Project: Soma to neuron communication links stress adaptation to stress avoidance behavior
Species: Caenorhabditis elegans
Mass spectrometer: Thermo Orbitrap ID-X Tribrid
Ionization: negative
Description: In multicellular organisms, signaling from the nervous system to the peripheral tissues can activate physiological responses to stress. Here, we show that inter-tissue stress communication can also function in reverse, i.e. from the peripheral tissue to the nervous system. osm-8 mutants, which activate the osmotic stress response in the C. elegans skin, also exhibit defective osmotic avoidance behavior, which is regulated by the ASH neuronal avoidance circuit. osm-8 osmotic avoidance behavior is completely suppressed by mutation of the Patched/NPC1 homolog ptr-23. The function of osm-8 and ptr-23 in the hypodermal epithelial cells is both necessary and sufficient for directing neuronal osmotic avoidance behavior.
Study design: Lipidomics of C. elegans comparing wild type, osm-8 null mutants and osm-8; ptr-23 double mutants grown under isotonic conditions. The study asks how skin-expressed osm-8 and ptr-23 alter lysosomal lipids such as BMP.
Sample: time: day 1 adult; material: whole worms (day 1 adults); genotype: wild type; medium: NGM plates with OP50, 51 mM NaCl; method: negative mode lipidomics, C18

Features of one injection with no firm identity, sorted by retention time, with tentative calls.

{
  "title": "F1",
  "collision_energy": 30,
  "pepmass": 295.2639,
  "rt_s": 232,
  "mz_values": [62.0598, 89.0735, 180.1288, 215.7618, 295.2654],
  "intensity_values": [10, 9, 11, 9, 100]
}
Tentative composition C19H35O2-. This scan alone may not settle the call. The spectrum may be mixed.

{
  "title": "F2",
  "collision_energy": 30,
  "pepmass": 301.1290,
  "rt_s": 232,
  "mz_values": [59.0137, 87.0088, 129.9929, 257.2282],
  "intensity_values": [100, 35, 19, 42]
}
Tentative composition C14H21O7-. This scan alone may not settle the call. Estimated probability 0.89. The spectrum may be mixed.
Fragment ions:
  87.0088 = C3H3O3-
  59.0137 = C2H3O2-

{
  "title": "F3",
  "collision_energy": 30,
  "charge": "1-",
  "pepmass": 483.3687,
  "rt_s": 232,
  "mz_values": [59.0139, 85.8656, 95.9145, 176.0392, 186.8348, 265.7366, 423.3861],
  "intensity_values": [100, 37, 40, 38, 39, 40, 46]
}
Tentative composition C28H51O6-. This ion alone may not settle the call. The spectrum may be mixed.

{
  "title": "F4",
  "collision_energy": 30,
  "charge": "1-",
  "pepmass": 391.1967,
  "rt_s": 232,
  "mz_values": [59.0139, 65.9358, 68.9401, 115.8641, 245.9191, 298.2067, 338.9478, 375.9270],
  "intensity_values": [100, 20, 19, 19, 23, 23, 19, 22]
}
Composition C18H31O9-; not identified further. This scan alone may not settle the call. Some main peaks are unassigned, so the spectrum may be mixed.

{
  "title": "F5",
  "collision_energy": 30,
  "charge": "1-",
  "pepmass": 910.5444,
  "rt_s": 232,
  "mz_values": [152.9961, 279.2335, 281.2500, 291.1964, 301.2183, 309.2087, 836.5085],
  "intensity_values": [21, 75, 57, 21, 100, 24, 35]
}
Tentative composition C48H81NO13P-. This scan alone may not settle the call. Estimated probability 0.77.
Fragment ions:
  836.5085 = C45H75NO11P- loss of C3H6O2
  291.1964 = C18H27O3-
  279.2335 = C18H31O2-
  152.9961 = C3H6O5P-

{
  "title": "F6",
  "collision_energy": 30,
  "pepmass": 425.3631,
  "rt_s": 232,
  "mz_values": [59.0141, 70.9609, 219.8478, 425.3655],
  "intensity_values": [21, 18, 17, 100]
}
Tentative composition C26H49O4-. The spectrum may be mixed.

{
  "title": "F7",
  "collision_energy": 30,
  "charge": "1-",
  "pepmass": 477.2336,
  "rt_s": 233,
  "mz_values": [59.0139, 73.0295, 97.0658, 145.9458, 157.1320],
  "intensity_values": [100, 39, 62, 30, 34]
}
Tentative composition C22H37O11-. Estimated probability 0.69. The spectrum may be mixed.
Fragment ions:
  97.0658 = C6H9O-
  73.0295 = C3H5O2-
  59.0139 = C2H3O2-

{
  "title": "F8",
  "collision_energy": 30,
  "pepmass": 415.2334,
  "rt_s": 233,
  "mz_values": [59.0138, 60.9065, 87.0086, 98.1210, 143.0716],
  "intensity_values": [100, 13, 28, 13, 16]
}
Tentative composition C21H35O8-. Estimated probability 0.70. The spectrum may be mixed.
Fragment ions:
  143.0716 = C7H11O3-
  87.0086 = C3H3O3-
  59.0138 = C2H3O2-

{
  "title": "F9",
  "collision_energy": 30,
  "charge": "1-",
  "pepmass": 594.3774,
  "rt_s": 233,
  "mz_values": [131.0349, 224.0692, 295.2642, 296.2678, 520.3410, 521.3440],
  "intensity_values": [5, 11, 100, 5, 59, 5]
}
A weak lead: LPC 19:1, C27H54NO7P, [M+CH3COO]-. Estimated probability 0.58.
Fragment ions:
  520.3410 = C26H51NO7P- loss of C3H6O2
  295.2642 = C19H35O2-
  224.0692 = C7H15NO5P-
  131.0349 = C5H7O4-

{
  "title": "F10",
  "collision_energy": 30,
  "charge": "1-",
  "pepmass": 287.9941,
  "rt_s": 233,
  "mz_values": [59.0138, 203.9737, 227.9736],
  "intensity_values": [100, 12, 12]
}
Precursor loses C2H4O2 to 227.9736. Tentative formulas, best first: C8H8N3O5P2- (score 0.50, explains 69%). The first would be C8H9N3O5P2 as [M-H]-. If C8H8N3O5P2-: assigned ions: 227.9736 C6H4N3O3P2-, 203.9737 C4H4N3O3P2-, 59.0138 C2H3O2-. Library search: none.

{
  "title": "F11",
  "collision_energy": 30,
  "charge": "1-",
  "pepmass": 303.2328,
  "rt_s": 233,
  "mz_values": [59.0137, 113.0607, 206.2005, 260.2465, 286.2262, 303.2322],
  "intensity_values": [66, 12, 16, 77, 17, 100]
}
Composition C20H31O2-; not identified further. This scan alone may not settle the call.

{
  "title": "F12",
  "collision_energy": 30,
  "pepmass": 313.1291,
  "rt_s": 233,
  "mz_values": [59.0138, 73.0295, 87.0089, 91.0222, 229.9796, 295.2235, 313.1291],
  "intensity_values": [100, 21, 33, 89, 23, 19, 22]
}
Tentative composition C15H21O7-. This scan alone may not settle the call. Estimated probability 0.84. The spectrum may be mixed.
Fragment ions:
  313.1291 = precursor
  87.0089 = C3H3O3-
  73.0295 = C3H5O2-
  59.0138 = C2H3O2-

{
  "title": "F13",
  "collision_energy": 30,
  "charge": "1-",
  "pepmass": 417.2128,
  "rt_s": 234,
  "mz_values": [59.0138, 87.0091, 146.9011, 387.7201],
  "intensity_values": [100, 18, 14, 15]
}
Composition C20H33O9-; not identified further. This scan alone may not settle the call. Estimated probability 0.95. The spectrum may be mixed.
Fragment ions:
  87.0091 = C3H3O3-
  59.0138 = C2H3O2-

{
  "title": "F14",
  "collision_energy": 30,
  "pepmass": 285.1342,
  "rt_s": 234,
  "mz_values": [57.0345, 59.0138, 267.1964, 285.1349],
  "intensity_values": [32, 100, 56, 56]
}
Composition C14H21O6-; not identified further. This scan alone may not settle the call. Estimated probability 0.93. The spectrum may be mixed.
Fragment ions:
  285.1349 = precursor
  59.0138 = C2H3O2-
  57.0345 = C3H5O-

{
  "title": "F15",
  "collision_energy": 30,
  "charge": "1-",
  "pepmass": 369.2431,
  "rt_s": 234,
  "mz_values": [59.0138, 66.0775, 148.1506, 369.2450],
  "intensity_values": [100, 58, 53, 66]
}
Tentative composition C24H33O3-. This scan alone may not settle the call.

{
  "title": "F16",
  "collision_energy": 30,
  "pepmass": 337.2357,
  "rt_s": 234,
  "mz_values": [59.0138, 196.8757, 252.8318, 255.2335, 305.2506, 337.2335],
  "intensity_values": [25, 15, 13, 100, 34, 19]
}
Tentative composition C18H34NaO4-. This ion alone may not settle the call. Estimated probability 0.78. The spectrum may be mixed.
Fragment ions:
  337.2335 = precursor
  255.2335 = C16H31O2- loss of C2H3NaO2
  59.0138 = C2H3O2-

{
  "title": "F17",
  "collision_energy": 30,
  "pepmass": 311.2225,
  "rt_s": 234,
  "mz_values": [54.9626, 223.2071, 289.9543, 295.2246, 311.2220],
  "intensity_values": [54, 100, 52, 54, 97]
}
Tentative composition C18H31O4-. The spectrum may be mixed.

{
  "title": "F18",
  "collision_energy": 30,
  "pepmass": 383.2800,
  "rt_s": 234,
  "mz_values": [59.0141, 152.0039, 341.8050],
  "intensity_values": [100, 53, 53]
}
Tentative composition C22H39O5-. The spectrum may be mixed.

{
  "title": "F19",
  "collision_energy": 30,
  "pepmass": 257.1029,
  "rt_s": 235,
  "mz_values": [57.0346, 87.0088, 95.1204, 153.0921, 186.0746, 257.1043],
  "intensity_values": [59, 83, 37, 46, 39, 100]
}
Tentative composition C12H17O6-. Estimated probability 0.88. The spectrum may be mixed.
Fragment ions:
  257.1043 = precursor
  153.0921 = C9H13O2-
  87.0088 = C3H3O3-
  57.0346 = C3H5O-

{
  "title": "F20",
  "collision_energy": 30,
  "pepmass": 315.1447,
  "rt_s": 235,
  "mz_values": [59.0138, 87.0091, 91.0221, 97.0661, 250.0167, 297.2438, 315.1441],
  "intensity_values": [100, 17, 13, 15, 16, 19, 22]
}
Tentative composition C15H23O7-. This scan alone may not settle the call. Estimated probability 0.77. The spectrum may be mixed.
Fragment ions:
  315.1441 = precursor
  97.0661 = C6H9O-
  87.0091 = C3H3O3-
  59.0138 = C2H3O2-

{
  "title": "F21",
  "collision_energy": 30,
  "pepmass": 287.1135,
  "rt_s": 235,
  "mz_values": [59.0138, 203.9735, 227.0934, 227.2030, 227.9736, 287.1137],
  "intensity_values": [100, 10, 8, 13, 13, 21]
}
Tentative composition C13H19O7-. Estimated probability 0.56. The spectrum may be mixed.
Fragment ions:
  287.1137 = precursor
  227.0934 = C11H15O5- loss of C2H4O2
  59.0138 = C2H3O2-

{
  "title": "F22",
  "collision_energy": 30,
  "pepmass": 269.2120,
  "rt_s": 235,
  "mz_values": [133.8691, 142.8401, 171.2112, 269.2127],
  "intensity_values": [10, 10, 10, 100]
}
Tentative composition C16H29O3-. The spectrum may be mixed.
